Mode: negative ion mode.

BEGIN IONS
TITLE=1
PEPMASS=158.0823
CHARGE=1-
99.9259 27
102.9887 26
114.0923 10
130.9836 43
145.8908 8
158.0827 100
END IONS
Ion formula probably C7H12NO3-. RT 10.7 min. Collision energy 57.

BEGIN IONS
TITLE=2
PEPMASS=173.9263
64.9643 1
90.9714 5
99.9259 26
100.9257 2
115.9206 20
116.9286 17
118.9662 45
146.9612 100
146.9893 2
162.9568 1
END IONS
Likely inorganic or metal-containing ion. RT 10.7 min. Collision energy 57.

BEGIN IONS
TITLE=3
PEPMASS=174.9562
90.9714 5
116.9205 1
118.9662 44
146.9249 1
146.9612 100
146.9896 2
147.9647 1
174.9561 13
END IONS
Reads as calcium adduct ion (CaC3H3O6-). RT 10.7 min. Collision energy 57.

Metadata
Source given for the study: Eggerthella lenta
Acquired on: Thermo Q Exactive HF hybrid Orbitrap
Sample: material: Bacterial culture supernatant; sample: HR_c_TP3i_2; time: 44
Title: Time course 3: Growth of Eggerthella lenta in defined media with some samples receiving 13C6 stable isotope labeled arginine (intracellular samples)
